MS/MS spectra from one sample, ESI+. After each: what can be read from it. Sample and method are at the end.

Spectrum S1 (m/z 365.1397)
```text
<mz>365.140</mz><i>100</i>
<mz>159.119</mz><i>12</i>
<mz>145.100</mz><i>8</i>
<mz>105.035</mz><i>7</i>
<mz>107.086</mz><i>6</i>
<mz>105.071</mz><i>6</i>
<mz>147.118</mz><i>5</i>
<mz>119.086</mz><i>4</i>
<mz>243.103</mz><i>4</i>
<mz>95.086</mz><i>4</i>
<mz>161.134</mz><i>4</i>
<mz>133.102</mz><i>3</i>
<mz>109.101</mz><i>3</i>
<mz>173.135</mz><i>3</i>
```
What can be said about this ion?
Tentative composition C22H21O5+. (p = 0.68). Retention 8.7 min.

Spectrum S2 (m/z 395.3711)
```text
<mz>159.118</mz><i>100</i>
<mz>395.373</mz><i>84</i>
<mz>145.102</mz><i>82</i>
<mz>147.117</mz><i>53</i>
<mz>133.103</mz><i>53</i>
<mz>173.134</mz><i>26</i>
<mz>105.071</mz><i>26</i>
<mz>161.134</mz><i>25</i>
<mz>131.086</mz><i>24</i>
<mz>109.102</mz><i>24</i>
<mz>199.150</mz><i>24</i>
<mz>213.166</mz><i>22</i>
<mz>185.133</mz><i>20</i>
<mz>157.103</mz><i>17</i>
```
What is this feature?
Fragments with one fitting formula: 109.102 C8H13+. Candidate ion formulas, none certain: C29H47+, score 0.19. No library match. Retention 9.3 min.

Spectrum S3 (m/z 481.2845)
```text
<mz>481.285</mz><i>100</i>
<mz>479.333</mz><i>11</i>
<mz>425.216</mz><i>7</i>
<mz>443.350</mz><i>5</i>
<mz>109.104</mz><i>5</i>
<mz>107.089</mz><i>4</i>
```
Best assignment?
Tentative composition C32H37N2O2+. A better scan would help confirm this. Retention 8.2 min.

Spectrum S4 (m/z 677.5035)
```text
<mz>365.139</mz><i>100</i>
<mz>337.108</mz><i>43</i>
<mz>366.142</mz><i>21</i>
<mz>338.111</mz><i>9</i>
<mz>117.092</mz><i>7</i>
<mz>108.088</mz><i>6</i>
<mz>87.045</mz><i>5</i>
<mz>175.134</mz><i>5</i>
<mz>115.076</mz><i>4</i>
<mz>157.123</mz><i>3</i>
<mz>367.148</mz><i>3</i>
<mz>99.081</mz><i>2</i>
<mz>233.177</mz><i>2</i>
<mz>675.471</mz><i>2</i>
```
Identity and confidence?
Tentative composition C37H70N2NaO7+. A better scan would help confirm this. Retention 9.0 min.

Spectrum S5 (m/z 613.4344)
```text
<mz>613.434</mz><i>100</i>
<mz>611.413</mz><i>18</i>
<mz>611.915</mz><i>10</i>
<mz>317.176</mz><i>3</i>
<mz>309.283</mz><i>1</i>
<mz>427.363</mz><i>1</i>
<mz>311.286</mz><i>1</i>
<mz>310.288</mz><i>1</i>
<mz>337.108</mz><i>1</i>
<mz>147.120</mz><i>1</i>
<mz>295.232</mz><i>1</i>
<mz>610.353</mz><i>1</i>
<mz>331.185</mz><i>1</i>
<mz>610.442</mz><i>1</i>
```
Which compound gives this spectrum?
Tentative composition C32H62NaO9+. Another ion of the same compound would help confirm this. Retention 8.5 min.

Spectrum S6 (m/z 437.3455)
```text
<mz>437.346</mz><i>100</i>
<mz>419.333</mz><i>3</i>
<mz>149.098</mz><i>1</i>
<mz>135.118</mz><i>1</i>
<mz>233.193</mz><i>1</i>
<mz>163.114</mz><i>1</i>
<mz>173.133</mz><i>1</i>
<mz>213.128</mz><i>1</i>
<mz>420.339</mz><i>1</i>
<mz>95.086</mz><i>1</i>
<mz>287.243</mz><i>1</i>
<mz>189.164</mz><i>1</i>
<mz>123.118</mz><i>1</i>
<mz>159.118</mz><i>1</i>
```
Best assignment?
Mass differences fit H2O to 419.333. Tentative composition C30H45O2+. (p = 0.52). Retention 8.9 min.

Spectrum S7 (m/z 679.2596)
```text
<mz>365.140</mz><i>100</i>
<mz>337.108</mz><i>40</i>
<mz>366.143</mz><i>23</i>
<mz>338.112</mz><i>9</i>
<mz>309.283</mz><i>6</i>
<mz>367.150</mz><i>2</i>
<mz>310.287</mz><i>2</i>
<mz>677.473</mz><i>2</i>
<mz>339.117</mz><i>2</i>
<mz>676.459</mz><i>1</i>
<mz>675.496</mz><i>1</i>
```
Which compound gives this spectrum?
Candidate ion formulas, none certain: C33H43O15+, score 0.38. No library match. Retention 8.5 min.

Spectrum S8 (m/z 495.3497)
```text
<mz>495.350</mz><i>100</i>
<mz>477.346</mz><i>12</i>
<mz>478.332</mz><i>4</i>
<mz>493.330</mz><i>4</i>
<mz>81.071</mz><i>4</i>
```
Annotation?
Tentative composition C30H48NaO4+. A better scan would help confirm this. Retention 8.8 min.

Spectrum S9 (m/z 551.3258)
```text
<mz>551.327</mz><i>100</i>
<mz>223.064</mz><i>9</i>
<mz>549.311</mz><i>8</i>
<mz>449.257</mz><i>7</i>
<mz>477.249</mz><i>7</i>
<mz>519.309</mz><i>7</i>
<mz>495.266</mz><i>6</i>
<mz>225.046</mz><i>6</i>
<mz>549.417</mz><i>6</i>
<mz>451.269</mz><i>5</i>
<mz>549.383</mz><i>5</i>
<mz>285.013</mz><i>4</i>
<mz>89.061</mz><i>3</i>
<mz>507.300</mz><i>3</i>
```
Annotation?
Mass differences fit C4H8 to 495.266. Tentative composition C33H44FN2O4+. A better scan would help confirm this. (p = 0.73). Retention 8.5 min.
Ranked candidates for C33H43FN2O4 [M+H]+: Cc1nc2c(cc(C3CCC(C)(C)CC3)n2C)c(-c2cc(F)c3c(c2C)CCCO3)c1C(OC(C)(C)C)C(=O)O, p=0.27 | none of these, p=0.73

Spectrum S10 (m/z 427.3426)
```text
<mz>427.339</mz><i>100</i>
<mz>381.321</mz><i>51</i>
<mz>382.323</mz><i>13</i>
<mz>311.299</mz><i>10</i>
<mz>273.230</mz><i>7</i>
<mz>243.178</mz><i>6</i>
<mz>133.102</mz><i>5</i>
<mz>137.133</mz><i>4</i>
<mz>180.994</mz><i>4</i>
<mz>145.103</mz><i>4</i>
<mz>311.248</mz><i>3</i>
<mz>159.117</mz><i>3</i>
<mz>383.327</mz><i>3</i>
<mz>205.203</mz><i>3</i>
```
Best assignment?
Formula: undetermined. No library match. Retention 8.0 min.

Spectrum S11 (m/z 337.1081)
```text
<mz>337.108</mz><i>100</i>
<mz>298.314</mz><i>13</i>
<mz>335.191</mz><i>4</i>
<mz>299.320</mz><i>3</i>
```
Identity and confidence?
Tentative composition C18H18NaO5+. A better scan would help confirm this. Retention 9.1 min.

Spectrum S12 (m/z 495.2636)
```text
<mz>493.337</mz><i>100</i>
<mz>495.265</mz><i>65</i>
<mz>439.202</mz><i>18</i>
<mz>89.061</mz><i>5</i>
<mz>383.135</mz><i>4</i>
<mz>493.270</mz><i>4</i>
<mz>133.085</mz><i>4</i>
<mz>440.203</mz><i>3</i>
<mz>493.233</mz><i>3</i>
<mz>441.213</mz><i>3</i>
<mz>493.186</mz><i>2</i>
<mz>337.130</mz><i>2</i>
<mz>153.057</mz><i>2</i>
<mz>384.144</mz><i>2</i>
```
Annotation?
Mass differences fit C4H8 to 439.202. Tentative composition C30H40O4P+. A better scan would help confirm this. Retention 8.1 min.

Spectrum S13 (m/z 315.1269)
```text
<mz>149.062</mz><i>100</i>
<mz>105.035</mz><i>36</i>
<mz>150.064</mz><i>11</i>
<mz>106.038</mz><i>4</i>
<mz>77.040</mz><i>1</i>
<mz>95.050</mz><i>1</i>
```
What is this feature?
Tentative composition C18H19O5+. Some main peaks are unassigned, so the spectrum may be mixed. Retention 8.1 min.

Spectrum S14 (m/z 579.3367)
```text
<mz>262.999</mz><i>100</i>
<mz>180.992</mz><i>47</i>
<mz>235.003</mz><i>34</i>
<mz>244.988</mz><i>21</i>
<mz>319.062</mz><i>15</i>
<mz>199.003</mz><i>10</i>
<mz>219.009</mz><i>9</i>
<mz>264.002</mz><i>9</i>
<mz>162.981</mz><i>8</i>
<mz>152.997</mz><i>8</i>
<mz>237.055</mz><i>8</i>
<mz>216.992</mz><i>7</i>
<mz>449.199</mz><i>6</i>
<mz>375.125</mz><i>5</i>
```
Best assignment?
Tentative composition C28H52O10P+. A better scan would help confirm this. Retention 8.3 min.

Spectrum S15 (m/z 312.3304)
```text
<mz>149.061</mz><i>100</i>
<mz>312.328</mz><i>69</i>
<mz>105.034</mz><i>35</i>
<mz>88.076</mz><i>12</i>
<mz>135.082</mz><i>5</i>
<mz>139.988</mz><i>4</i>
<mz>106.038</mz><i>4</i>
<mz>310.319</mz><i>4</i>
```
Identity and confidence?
The ion is C20H42NO+. A better scan would help confirm this. Retention 8.9 min.

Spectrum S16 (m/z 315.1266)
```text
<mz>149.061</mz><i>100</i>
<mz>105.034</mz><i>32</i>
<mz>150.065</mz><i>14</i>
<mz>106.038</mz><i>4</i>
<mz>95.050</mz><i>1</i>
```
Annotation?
Likely Diethylene glycol dibenzoate, O=C(OCCOCCOC(=O)c1ccccc1)c1ccccc1 or a close isomer (C18H18O5, [M+H]+). (p = 0.89). Retention 8.7 min.
Ranked candidates for C18H18O5 [M+H]+: Diethylene glycol dibenzoate, O=C(OCCOCCOC(=O)c1ccccc1)c1ccccc1, p=0.45 | none of these, p=0.55

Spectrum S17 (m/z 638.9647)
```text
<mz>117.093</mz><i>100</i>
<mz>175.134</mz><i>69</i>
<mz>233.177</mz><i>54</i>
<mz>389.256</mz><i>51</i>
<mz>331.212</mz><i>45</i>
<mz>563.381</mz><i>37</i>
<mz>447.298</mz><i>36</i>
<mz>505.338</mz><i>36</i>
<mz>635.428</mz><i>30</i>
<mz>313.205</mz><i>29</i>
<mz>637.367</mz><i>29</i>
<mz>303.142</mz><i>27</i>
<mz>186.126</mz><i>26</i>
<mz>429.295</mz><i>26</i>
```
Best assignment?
Formula: undetermined. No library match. Retention 8.6 min.

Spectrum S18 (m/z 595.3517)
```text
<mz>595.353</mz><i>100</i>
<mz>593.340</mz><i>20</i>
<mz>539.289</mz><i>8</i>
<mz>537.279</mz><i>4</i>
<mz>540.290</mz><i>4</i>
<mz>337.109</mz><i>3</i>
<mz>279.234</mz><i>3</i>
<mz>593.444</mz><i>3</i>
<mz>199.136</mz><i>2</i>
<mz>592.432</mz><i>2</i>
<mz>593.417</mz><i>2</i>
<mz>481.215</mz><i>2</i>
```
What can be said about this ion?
Mass differences fit C4H8 to 539.289. Formula: undetermined. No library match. Retention 8.8 min.

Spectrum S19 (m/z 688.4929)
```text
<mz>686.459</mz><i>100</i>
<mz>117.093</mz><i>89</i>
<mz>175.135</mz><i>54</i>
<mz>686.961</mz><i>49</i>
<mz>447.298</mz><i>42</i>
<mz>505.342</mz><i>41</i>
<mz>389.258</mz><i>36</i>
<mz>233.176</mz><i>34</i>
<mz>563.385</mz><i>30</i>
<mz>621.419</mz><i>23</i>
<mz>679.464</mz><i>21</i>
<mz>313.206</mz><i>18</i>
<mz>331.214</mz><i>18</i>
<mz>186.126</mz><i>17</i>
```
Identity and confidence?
Tentative composition C37H70NO10+. Another ion of the same compound would help confirm this. Retention 9.0 min.

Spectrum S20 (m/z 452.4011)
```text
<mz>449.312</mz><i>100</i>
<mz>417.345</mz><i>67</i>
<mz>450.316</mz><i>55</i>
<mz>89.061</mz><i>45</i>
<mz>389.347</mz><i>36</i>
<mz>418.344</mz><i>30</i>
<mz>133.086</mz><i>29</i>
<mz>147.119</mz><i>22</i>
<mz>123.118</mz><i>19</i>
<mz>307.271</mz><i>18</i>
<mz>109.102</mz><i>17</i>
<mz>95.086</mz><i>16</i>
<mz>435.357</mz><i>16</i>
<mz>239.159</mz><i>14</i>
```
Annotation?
Fragments with one fitting formula: 123.118 C9H15+, 109.102 C8H13+, 95.086 C7H11+, 89.061 C4H9O2+. Formula: undetermined. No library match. Retention 8.2 min.

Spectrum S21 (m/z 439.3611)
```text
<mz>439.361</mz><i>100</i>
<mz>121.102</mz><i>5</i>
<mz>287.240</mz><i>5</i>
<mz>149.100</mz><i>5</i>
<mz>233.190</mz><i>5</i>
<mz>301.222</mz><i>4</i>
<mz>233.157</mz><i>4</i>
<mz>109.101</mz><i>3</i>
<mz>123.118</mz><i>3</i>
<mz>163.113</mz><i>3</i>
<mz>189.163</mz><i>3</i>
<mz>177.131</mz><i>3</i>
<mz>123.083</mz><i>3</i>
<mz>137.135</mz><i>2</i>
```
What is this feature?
Tentative composition C30H47O2+. Retention 9.1 min.

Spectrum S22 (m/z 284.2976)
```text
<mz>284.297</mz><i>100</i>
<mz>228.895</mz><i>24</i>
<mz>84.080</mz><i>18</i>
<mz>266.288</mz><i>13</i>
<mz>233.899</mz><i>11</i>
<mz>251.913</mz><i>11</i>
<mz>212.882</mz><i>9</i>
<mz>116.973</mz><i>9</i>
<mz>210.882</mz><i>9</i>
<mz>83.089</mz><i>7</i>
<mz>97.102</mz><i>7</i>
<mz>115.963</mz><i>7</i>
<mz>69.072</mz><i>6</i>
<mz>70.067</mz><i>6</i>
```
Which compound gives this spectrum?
Mass differences fit H2O to 266.288. Tentative composition C18H38NO+. Retention 9.3 min.

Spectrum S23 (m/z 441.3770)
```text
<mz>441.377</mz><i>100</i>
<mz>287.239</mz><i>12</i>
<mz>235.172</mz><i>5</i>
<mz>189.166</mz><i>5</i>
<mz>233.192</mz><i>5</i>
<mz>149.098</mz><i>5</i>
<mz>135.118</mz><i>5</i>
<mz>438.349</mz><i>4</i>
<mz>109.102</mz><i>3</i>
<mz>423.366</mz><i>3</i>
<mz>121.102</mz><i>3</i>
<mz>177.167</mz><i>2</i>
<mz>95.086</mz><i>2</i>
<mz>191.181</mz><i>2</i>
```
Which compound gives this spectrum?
Mass differences fit H2O to 423.366. [M+H]+ of C30H48O2, probably 11-oxo-alpha-amyrin, CC1CCC2(C)CCC3(C)C(=CC(=O)C4C5(C)CCC(O)C(C)(C)C5CCC43C)C2C1C. Likely class: Prenol lipids. (p = 0.71). Retention 9.0 min.
Ranked candidates for C30H48O2 [M+H]+: 11-oxo-alpha-amyrin, CC1CCC2(C)CCC3(C)C(=CC(=O)C4C5(C)CCC(O)C(C)(C)C5CCC43C)C2C1C, p=0.71 | 11-oxo-beta-amyrin, CC1(C)CCC2(C)CCC3(C)C(=CC(=O)C4C5(C)CCC(O)C(C)(C)C5CCC43C)C2C1, p=0.16 | none of these, p=0.13

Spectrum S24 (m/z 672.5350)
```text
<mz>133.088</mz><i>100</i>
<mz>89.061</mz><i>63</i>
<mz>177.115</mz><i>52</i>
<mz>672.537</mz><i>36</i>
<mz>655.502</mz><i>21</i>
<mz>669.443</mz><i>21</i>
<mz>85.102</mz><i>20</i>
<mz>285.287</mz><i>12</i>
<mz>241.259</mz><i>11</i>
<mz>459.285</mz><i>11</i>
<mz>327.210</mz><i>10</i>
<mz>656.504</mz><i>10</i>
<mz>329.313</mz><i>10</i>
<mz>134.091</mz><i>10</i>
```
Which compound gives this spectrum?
Mass differences fit NH3 to 655.502. Tentative composition C34H74NO11+. Likely class: Organooxygen compounds. A better scan would help confirm this. (p = 0.82). Retention 8.1 min.

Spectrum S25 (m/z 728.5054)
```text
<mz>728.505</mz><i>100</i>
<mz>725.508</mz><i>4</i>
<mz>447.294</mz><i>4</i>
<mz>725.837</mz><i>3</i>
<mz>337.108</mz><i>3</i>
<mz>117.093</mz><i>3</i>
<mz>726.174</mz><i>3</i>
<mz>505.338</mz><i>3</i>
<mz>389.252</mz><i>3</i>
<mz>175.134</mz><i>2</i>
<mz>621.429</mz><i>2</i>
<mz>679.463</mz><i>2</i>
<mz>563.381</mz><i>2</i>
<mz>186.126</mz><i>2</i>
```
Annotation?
Fragments with one fitting formula: 117.093 C6H13O2+. Formula: undetermined. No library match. Retention 9.3 min.

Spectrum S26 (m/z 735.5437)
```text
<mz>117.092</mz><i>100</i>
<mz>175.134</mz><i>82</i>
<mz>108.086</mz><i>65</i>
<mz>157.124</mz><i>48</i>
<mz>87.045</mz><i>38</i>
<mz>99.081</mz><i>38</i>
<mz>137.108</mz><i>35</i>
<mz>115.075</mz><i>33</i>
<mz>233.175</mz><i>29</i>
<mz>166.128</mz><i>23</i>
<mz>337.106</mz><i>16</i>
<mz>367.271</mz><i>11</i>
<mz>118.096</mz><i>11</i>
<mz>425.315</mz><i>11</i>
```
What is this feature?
Tentative composition C42H76N2O6P+. A better scan would help confirm this. (p = 0.86). Retention 9.4 min.

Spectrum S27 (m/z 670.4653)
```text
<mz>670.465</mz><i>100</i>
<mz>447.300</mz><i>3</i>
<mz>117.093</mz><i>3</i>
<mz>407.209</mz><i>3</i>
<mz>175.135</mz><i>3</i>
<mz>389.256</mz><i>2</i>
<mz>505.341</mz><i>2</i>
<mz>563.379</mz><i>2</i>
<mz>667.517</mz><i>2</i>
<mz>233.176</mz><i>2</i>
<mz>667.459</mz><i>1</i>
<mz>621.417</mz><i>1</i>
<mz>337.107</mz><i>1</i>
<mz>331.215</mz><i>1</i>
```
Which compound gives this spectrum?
Fragments with one fitting formula: 117.093 C6H13O2+. Candidate ion formulas, none certain: C40H64NO7+, score 0.14. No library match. Retention 8.9 min.

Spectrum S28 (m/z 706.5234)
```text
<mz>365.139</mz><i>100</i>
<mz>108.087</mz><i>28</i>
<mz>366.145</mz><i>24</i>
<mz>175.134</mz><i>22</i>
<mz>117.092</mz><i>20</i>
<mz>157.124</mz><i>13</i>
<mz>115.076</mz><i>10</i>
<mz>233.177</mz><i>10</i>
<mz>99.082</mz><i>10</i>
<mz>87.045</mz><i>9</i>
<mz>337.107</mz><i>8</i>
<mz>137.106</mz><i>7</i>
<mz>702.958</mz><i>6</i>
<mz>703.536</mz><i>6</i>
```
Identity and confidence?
Fragments with one fitting formula: 157.124 C9H17O2+, 87.045 C4H7O2+. Formula: undetermined. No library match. Retention 9.2 min.

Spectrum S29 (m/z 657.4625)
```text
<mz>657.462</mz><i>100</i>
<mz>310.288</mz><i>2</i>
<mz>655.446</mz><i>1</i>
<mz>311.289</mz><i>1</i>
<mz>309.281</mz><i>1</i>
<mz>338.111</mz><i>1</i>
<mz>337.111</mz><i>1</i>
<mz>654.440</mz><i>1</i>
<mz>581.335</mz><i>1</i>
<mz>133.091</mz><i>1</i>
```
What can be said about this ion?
Tentative composition C34H66NaO10+. A better scan would help confirm this. Retention 8.5 min.

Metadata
Source: Homo sapiens
Mass spectrometer: maXis
Preparation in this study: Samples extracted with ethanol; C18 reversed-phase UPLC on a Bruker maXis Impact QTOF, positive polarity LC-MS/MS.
Material: oral cavity swab
Method: C18 RP-UPLC maXis Impact positive mode
Clinical group: healthy late preterm infant
